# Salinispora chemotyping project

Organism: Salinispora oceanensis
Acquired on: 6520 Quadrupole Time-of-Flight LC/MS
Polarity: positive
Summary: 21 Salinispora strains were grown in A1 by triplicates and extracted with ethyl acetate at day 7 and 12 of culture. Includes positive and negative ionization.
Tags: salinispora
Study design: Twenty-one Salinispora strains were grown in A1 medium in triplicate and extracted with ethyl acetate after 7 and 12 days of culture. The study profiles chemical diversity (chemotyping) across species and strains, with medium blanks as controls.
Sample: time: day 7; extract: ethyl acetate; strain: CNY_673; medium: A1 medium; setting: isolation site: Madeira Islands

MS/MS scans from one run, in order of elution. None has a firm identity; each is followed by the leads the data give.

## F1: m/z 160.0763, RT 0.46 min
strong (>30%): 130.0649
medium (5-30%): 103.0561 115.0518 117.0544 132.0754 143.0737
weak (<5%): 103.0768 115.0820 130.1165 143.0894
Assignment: Mass differences fit CH2O to 130.0649. Best ion formula, uncertain: C10H10NO+. This spectrum alone may not be enough to confirm it.

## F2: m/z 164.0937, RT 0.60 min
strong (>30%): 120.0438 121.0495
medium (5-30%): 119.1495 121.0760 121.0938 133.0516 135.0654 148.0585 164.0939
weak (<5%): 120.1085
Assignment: Mass differences fit CH5N to 133.0516. Assigned ions: 135.0654 C6H7N4+, 133.0516 C6H5N4+, 121.0495 C5H5N4+. Tentatively 6-dimethylaminopurine, CN(C)c1ncnc2nc[nH]c12 (C7H9N5, [M+H]+).
Candidates for C7H9N5 [M+H]+, with the chance of each: 6-dimethylaminopurine, CN(C)c1ncnc2nc[nH]c12, p=0.70; something else, p=0.30

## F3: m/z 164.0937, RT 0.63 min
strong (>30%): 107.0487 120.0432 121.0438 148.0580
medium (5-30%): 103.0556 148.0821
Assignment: Tentatively 6-dimethylaminopurine, CN(C)c1ncnc2nc[nH]c12 (C7H9N5, [M+H]+).
Candidates, with the chance of each: 6-dimethylaminopurine, CN(C)c1ncnc2nc[nH]c12 as [M+H]+, p=0.62; 3,9-dimethyladenine, Cn1cnc2c(N)nc[n+](C)c21 as [M]+, p=0.05; 9H-Purin-6-amine, N,9-dimethyl-, CNc1ncnc2c1ncn2C as [M+H]+, p=0.03; something else, p=0.30

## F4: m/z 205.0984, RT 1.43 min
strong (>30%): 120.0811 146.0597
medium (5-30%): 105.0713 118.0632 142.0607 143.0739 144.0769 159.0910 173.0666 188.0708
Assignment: Mass differences fit NH3 to 188.0708. Fragments: 188.0708 C11H10NO2+, 146.0597 C9H8NO+, 120.0811 C8H10N+. C11H13N2O2+; most likely C11H12N2O2 as [M+H]+. No structure assigned.

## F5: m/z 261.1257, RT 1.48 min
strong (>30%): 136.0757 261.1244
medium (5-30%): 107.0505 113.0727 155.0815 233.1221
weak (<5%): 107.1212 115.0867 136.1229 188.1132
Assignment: Fragments with one fitting formula: 115.0867 C5H11N2O+. No formula scored well. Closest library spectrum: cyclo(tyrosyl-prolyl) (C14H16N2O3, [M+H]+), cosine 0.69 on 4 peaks; too weak to name it.

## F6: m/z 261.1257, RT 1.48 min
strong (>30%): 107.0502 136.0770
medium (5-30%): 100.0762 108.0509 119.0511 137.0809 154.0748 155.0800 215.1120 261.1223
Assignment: Composition C14H17N2O3+; not identified further. A better scan would help confirm this.

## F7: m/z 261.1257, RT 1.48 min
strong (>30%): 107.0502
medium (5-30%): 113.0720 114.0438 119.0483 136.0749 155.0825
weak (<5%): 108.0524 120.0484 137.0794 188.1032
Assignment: Composition C14H17N2O3+; not identified further. A better scan would help confirm this.

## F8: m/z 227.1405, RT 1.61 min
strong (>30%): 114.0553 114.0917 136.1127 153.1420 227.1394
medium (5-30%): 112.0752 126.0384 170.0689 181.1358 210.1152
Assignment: C11H19N2O3+; most likely C11H18N2O3 as [M+H]+. No structure assigned.
Candidates for C11H18N2O3 [M+H]+, with the chance of each: cyclo(2-Hydroxy-Pro-Leu), CC(C)CC1NC(=O)C2(O)CCCN2C1=O, p=0.08; cyclo(L-Leu-L-4-Hyp), CC(C)CC1NC(=O)C2CC(O)CN2C1=O, p=0.06; Staphyloamide A, CCC(C)C1NC(=O)C2(O)CCCN2C1=O, p=0.04; CCC(C)C1NC(=O)C2CC(O)CN2C1=O, p=0.03; something else, p=0.79

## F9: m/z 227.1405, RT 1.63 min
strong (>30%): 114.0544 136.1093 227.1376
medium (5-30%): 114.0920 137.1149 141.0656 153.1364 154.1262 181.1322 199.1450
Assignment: Mass differences fit CO to 199.1450. Best ion formula, uncertain: C11H19N2O3+.
Candidates for C11H18N2O3 [M+H]+, with the chance of each: cyclo(2-Hydroxy-Pro-Leu), CC(C)CC1NC(=O)C2(O)CCCN2C1=O, p=0.13; Staphyloamide A, CCC(C)C1NC(=O)C2(O)CCCN2C1=O, p=0.08; cyclo(L-Leu-L-4-Hyp), CC(C)CC1NC(=O)C2CC(O)CN2C1=O, p=0.05; CCC(C)C1NC(=O)C2CC(O)CN2C1=O, p=0.03; something else, p=0.71

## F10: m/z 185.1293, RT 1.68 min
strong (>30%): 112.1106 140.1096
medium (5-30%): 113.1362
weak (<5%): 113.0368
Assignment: Composition C9H17N2O2+; not identified further. A better scan would help confirm this. Much of the strong signal is not assigned to this ion.

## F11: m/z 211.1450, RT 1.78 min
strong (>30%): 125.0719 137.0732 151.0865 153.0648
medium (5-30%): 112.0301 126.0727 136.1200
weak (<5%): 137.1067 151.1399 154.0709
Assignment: C11H19N2O2+; most likely C11H18N2O2 as [M+H]+. No structure assigned.

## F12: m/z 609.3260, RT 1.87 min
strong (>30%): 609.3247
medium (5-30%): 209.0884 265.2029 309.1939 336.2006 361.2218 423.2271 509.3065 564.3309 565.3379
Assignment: [M+Na]+ of C26H46N6O9, probably desmethylenylnocardamine, O=C1CCC(=O)N(O)CCCCCNC(=O)CCC(=O)N(O)CCCCNC(=O)CCC(=O)N(O)CCCCCN1. A better scan would help confirm this.
Candidates for C26H46N6O9 [M+Na]+, with the chance of each: desmethylenylnocardamine, O=C1CCC(=O)N(O)CCCCCNC(=O)CCC(=O)N(O)CCCCNC(=O)CCC(=O)N(O)CCCCCN1, p=0.87; something else, p=0.13

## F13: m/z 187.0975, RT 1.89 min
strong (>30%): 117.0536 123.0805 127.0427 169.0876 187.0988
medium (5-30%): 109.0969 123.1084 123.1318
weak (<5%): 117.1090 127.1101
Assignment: Mass differences fit CH2O2 + H2O to 123.0805. No formula scored well. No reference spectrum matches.

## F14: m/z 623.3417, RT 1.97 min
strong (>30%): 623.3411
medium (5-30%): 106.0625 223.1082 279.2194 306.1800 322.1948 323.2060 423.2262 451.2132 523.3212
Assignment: [M+Na]+ of C27H48N6O9, probably deferrioxamine E, O=C1CCC(O)=NCCCCCN(O)C(=O)CCC(O)=NCCCCCN(O)C(=O)CCC(O)=NCCCCCN1O. Class: Macrolactams.
Candidates for C27H48N6O9 [M+Na]+, with the chance of each: deferrioxamine E, O=C1CCC(O)=NCCCCCN(O)C(=O)CCC(O)=NCCCCCN(O)C(=O)CCC(O)=NCCCCCN1O, p=0.81; something else, p=0.19

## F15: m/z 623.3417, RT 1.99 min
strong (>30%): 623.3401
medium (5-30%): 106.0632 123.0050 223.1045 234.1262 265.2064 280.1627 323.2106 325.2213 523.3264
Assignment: Tentatively deferrioxamine E, O=C1CCC(O)=NCCCCCN(O)C(=O)CCC(O)=NCCCCCN(O)C(=O)CCC(O)=NCCCCCN1O (C27H48N6O9, [M+Na]+). Class: Macrolactams.
Candidates for C27H48N6O9 [M+Na]+, with the chance of each: deferrioxamine E, O=C1CCC(O)=NCCCCCN(O)C(=O)CCC(O)=NCCCCCN(O)C(=O)CCC(O)=NCCCCCN1O, p=0.58; something else, p=0.42

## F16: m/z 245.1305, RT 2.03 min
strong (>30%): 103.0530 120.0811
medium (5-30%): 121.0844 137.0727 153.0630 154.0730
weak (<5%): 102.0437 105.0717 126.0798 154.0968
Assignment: [M+H]+ of C14H16N2O2; probably cyclo(L-Phe-D-Pro), O=C1NC(Cc2ccccc2)C(=O)N2CCCC12 or a near isomer. Class: Carboxylic acids and derivatives.
Candidates for C14H16N2O2 [M+H]+, with the chance of each: cyclo(L-Phe-D-Pro), O=C1NC(Cc2ccccc2)C(=O)N2CCCC12, p=0.87; something else, p=0.13

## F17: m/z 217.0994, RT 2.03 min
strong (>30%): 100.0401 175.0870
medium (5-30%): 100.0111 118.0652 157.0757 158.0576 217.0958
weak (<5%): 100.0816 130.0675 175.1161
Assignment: Mass differences fit C2H2O to 175.0870. Main product ions: 175.0870 C10H11N2O+, 157.0757 C10H9N2+, 100.0401 C4H6NO2+. [M+H]+ of C12H12N2O2, probably N-Acetyl-beta-oxotryptamine, CC(=O)NCC(=O)c1c[nH]c2ccccc12. Class: Indoles and derivatives.
Candidates for C12H12N2O2 [M+H]+, with the chance of each: N-Acetyl-beta-oxotryptamine, CC(=O)NCC(=O)c1c[nH]c2ccccc12, p=0.72; something else, p=0.28

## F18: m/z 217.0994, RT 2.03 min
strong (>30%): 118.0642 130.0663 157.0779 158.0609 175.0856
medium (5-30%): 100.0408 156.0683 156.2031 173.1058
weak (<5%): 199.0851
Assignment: Mass differences fit C2H4O2 to 157.0779. Composition C12H13N2O2+; not identified further. A better scan would help confirm this.

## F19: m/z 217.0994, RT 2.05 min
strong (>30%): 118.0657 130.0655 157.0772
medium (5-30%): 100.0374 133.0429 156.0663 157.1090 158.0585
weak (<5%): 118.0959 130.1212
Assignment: Mass differences fit C2H4O2 to 157.0772. Tentatively N-Acetyl-beta-oxotryptamine, CC(=O)NCC(=O)c1c[nH]c2ccccc12 (C12H12N2O2, [M+H]+). A better scan would help confirm this.
Candidates for C12H12N2O2 [M+H]+, with the chance of each: N-Acetyl-beta-oxotryptamine, CC(=O)NCC(=O)c1c[nH]c2ccccc12, p=0.69; something else, p=0.31

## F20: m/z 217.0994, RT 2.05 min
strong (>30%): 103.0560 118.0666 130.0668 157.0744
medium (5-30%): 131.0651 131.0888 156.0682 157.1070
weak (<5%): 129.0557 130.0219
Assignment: Composition C12H13N2O2+; not identified further. A better scan would help confirm this. Much of the strong signal is not assigned to this ion.

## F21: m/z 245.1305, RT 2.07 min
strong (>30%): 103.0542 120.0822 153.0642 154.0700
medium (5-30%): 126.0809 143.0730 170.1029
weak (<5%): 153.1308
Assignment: Composition C14H17N2O2+; not identified further. A better scan would help confirm this.

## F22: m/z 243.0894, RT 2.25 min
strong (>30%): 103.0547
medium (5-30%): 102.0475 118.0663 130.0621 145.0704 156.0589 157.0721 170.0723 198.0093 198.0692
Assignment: Composition C12H11N4O2+; not identified further. A better scan would help confirm this.

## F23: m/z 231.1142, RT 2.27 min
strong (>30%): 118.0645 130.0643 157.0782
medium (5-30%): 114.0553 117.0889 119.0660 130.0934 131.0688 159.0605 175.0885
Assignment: C13H15N2O2+; most likely C13H14N2O2 as [M+H]+. No structure assigned. A better scan would help confirm this.

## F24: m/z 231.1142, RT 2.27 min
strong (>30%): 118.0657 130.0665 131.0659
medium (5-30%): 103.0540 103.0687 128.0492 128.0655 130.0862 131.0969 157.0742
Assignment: C13H15N2O2+; most likely C13H14N2O2 as [M+H]+. No structure assigned.

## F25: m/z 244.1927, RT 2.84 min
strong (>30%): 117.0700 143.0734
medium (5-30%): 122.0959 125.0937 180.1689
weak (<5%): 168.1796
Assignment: C13H26NO3+; most likely C13H25NO3 as [M+H]+. No structure assigned. A better scan would help confirm this.
Candidates for C13H25NO3 [M+H]+, with the chance of each: 13-amino-13-oxotridecanoic acid, NC(=O)CCCCCCCCCCCC(=O)O (in silico), p=0.16; 12-(methylamino)-12-oxododecanoic acid, CNC(=O)CCCCCCCCCCC(=O)O, p=0.03; something else, p=0.81

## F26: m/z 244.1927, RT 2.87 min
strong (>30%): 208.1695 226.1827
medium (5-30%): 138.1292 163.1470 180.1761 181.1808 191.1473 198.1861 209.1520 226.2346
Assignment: Mass differences fit 2 H2O to 208.1695, CH2O2 + H2O to 180.1761. Assigned ions: 209.1520 C13H21O2+, 208.1695 C13H22NO+, 198.1861 C12H24NO+, 163.1470 C12H19+. C13H26NO3+; most likely C13H25NO3 as [M+H]+. No structure assigned.

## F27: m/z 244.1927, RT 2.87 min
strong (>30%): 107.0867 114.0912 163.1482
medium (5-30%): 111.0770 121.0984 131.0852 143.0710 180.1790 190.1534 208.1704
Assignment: Mass differences fit 2 H2O to 208.1704. Best ion formula, uncertain: C13H26NO3+.

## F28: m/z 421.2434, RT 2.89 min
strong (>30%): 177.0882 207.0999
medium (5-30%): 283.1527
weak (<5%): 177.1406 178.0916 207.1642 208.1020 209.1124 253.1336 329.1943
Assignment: [M+H]+ of C16H32N6O7, probably COCOCN(COC)c1nc(N(COC)COC)nc(N(COC)COC)n1. Class: Organonitrogen compounds.
Candidates for C16H32N6O7 [M+H]+, with the chance of each: COCOCN(COC)c1nc(N(COC)COC)nc(N(COC)COC)n1, p=0.75; something else, p=0.25

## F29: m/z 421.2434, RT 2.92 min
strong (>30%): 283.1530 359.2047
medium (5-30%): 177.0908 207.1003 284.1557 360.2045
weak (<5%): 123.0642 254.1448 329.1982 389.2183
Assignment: Fragments: 359.2047 C14H27N6O5+, 207.1003 C12H15O3+. [M+H]+ of C16H32N6O7, probably COCOCN(COC)c1nc(N(COC)COC)nc(N(COC)COC)n1. Class: Organonitrogen compounds.
Candidates for C16H32N6O7 [M+H]+, with the chance of each: COCOCN(COC)c1nc(N(COC)COC)nc(N(COC)COC)n1, p=0.74; something else, p=0.26

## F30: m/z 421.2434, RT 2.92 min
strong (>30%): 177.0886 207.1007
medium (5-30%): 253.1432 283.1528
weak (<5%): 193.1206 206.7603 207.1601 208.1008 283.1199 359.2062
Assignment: Fragment formulas: 207.1007 C12H15O3+, 177.0886 C7H9N6+. [M+H]+ of C16H32N6O7, probably COCOCN(COC)c1nc(N(COC)COC)nc(N(COC)COC)n1.
Candidates for C16H32N6O7 [M+H]+, with the chance of each: COCOCN(COC)c1nc(N(COC)COC)nc(N(COC)COC)n1, p=0.75; something else, p=0.25
